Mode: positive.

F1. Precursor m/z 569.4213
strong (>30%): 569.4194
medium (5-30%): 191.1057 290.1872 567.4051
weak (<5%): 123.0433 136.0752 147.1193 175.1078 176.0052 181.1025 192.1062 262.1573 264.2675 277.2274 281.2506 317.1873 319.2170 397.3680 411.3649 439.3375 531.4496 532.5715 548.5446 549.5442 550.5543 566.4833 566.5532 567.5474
Tentative composition C36H57O5+. RT = 12.4 min

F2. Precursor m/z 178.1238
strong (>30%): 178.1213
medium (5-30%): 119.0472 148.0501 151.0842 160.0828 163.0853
Tentative composition C11H16NO+. This scan alone may not settle the call. RT = 12.4 min

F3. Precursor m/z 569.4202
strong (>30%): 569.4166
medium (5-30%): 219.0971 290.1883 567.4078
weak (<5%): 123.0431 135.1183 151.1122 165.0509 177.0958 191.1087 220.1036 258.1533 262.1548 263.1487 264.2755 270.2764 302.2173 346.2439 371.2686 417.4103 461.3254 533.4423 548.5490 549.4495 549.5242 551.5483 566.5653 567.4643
Losses from the precursor: HCl to 533.4423. Small ions: 151.1122 C10H15O+. RT = 12.5 min

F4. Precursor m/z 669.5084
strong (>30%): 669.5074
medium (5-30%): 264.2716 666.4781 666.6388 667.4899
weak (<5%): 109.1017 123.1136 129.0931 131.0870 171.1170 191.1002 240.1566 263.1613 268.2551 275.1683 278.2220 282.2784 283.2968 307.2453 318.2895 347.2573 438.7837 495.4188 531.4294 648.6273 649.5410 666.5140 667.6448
Small ions: 171.1170 C13H15+, 109.1017 C8H13+. RT = 12.5 min

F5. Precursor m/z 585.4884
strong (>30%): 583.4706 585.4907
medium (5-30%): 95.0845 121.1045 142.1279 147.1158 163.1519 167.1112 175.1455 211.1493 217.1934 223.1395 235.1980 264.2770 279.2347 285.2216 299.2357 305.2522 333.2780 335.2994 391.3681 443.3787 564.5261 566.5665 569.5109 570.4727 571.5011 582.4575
Small ions: 147.1158 C11H15+. RT = 12.5 min

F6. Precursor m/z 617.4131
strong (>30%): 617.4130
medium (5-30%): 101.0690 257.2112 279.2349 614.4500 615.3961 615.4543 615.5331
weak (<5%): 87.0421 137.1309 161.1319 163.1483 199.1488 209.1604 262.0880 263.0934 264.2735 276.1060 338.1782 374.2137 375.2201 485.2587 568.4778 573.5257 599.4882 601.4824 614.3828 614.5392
Small ions: 163.1483 C12H19+, 161.1319 C12H17+. RT = 12.5 min

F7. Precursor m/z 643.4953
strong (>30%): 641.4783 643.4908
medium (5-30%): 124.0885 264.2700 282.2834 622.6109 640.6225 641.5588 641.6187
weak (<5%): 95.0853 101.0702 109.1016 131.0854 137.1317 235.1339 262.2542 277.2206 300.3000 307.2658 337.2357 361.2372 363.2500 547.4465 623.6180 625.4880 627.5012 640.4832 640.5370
Tentative composition C40H67O6+. RT = 12.5 min

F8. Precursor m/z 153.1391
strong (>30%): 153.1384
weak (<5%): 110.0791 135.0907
Composition C9H17N2+; not identified further. This scan alone may not settle the call. RT = 12.5 min

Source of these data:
Sample origin: Mus musculus
Acquired on: maXis
Preparation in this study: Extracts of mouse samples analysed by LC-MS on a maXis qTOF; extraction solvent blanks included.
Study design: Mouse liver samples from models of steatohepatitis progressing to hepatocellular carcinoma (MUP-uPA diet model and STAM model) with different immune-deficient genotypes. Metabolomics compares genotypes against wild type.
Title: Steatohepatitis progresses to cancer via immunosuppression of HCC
Tags: HCC, NAFLD, NASH
